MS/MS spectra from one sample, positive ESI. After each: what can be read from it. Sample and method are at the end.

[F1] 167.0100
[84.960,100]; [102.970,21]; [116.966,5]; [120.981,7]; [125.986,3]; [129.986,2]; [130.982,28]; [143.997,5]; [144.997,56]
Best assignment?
Reads as inorganic or metal-containing ion. It comes off at 54 s.

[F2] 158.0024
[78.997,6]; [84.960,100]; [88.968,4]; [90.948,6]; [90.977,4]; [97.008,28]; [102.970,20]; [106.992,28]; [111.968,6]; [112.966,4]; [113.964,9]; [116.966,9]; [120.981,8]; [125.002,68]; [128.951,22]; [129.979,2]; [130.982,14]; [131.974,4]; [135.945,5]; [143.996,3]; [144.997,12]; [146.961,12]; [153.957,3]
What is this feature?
Probably not a sample metabolite as such: calcium adduct ion, CaC6H4N3+. It comes off at 49 s.

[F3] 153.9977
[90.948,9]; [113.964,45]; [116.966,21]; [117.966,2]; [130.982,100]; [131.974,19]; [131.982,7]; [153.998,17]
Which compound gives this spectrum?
Reads as inorganic or metal-containing ion. It comes off at 60 s.

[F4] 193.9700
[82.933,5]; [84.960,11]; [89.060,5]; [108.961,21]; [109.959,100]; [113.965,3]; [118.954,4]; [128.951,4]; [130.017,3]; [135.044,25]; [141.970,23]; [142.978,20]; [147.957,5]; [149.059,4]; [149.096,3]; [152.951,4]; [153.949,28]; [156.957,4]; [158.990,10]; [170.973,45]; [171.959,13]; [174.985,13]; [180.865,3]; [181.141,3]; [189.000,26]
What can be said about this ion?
Reads as inorganic or metal-containing ion. It comes off at 44 s.

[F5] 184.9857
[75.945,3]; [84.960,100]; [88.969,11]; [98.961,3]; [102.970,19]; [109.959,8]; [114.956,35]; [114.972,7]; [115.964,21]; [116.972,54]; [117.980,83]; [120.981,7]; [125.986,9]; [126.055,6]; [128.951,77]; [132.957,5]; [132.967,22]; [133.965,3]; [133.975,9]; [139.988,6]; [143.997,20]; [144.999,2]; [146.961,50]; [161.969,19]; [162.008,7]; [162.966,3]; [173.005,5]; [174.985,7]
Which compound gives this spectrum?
Reads as inorganic or metal-containing ion. It comes off at 47 s.

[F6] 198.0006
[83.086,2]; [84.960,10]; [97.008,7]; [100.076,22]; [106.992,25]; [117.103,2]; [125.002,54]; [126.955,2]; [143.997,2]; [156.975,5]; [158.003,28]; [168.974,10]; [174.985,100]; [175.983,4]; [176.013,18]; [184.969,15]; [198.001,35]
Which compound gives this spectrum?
Reads as metal adduct ion. It comes off at 54 s.

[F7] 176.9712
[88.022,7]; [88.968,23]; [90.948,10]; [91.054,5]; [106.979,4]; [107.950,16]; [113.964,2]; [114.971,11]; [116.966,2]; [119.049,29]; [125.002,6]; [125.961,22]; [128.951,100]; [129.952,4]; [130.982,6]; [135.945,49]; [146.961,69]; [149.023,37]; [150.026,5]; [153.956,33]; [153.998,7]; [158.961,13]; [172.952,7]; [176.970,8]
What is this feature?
Reads as inorganic or metal-containing ion. It comes off at 65 s.

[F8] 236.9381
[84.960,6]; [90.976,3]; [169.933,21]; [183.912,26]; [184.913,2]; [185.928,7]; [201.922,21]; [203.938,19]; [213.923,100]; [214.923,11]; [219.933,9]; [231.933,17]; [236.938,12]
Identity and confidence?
Reads as inorganic or metal-containing ion. It comes off at 61 s.

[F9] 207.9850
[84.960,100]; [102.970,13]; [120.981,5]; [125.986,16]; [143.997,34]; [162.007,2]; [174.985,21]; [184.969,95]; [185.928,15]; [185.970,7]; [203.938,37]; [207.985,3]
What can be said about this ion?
Reads as inorganic or metal-containing ion. It comes off at 60 s.

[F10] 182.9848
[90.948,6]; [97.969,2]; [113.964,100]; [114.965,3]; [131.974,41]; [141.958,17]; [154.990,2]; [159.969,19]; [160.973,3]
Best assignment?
Reads as inorganic or metal-containing ion. It comes off at 60 s.

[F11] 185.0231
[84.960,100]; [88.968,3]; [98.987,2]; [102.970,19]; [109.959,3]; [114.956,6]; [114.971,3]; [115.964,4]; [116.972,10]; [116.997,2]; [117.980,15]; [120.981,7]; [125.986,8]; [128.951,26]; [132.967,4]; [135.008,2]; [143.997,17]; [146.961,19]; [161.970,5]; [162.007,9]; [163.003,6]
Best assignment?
Reads as inorganic or metal-containing ion. It comes off at 44 s.

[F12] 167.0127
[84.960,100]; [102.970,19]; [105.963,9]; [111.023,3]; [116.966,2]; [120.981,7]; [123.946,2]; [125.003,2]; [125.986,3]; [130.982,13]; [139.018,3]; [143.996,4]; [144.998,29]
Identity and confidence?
Reads as inorganic or metal-containing ion. This scan alone may not settle the call. It comes off at 48 s.

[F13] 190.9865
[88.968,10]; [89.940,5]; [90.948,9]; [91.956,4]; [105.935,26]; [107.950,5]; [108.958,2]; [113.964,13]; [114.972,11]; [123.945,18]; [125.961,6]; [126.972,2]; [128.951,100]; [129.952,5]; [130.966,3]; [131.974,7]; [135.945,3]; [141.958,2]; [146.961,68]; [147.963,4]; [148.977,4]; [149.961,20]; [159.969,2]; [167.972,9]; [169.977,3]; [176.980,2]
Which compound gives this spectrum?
Reads as inorganic or metal-containing ion. It comes off at 52 s.

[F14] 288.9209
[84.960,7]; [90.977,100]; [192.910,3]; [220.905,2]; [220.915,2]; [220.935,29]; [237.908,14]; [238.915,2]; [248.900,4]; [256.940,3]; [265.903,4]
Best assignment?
Reads as inorganic or metal-containing ion. It comes off at 63 s.

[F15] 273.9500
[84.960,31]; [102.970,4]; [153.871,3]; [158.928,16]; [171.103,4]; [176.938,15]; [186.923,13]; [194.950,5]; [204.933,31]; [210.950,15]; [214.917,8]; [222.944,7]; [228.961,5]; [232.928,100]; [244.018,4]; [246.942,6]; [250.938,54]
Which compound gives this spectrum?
Reads as inorganic or metal-containing ion. It comes off at 70 s.

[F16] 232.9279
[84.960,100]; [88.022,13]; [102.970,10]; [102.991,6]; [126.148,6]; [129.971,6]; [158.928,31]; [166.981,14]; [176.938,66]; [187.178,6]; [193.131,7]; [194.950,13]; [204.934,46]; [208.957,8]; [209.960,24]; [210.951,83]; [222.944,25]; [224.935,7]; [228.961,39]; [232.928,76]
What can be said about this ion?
Reads as inorganic or metal-containing ion. It comes off at 61 s.

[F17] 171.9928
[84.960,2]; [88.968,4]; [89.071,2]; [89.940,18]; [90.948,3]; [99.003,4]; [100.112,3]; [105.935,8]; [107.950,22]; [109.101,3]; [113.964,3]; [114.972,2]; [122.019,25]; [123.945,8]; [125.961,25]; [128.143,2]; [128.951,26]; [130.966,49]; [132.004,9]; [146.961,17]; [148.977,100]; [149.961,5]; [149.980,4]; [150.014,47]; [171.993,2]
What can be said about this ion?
Reads as inorganic or metal-containing ion. This scan alone may not settle the call. It comes off at 63 s.

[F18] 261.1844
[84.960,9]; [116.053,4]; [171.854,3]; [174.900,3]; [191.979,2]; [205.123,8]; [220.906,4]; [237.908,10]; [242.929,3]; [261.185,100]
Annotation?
Tentative composition C17H25O2+. This scan alone may not settle the call. It comes off at 51 s.

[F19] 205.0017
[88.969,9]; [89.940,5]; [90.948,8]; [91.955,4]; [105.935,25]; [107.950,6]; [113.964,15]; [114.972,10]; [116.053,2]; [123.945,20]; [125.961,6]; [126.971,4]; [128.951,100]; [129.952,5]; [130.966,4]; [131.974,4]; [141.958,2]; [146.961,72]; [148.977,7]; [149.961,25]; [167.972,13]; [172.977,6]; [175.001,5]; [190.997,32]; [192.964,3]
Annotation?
Reads as inorganic or metal-containing ion. It comes off at 48 s.

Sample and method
Instrument: Q Exactive
Sample: method: positive mode; run type: blank
Study: Marine DOM Hawaii K-Bay Survey
